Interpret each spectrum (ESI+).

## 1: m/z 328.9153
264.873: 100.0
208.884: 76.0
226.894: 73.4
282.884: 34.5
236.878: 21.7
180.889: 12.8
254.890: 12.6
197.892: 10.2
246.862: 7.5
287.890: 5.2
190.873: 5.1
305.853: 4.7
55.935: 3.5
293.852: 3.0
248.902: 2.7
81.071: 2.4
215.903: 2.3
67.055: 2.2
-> Reads as inorganic or metal-containing ion. (p = 0.80). RT = 409 s

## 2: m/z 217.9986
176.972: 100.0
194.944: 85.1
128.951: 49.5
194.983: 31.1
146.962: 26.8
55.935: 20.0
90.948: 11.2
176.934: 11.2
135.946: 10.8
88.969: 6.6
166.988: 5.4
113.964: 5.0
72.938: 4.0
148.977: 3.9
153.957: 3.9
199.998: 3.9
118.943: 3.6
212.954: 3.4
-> Reads as inorganic or metal-containing ion. (p = 0.80). RT = 409 s

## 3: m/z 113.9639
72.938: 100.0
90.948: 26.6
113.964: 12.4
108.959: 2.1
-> Reads as inorganic or metal-containing ion. (p = 0.80). RT = 410 s

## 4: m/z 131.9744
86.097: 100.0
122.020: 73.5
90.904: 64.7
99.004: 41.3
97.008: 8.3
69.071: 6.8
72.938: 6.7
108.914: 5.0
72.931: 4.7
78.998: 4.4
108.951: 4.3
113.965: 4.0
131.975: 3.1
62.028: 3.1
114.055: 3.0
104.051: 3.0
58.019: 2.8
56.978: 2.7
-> Reads as inorganic or metal-containing ion. A better scan would help confirm this. (p = 0.78). RT = 410 s

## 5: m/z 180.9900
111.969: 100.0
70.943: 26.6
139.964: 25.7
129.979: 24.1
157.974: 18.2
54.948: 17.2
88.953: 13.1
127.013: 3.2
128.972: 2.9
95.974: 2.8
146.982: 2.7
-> Reads as inorganic or metal-containing ion. (p = 0.80). RT = 410 s

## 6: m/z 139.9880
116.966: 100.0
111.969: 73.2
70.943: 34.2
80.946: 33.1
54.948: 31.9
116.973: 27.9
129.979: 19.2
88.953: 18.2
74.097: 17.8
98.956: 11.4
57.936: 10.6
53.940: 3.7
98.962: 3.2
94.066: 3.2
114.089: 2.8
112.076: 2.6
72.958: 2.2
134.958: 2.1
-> Reads as inorganic or metal-containing ion. (p = 0.80). RT = 410 s

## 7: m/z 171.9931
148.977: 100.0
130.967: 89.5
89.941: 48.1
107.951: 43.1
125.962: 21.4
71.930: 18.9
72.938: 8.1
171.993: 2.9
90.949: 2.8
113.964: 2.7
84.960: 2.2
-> Reads as inorganic or metal-containing ion. (p = 0.80). RT = 411 s

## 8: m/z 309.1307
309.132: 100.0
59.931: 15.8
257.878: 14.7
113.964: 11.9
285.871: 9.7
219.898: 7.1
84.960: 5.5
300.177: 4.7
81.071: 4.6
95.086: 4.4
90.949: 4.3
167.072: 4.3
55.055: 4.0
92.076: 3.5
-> Low-mass fragments fit 167.072 C9H11O3+, 95.086 C7H11+, 81.071 C6H9+. No formula scored well. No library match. RT = 411 s

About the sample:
Species: Mus musculus
MS platform: Q Exactive Plus
Health: influenza
Method: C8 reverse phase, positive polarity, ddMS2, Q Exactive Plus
Latitude and longitude as deposited: 35.19 N, 97.44 W
Treatment: influenza A virus infection
Extract: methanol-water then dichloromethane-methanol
Material: lung tissue
Dataset: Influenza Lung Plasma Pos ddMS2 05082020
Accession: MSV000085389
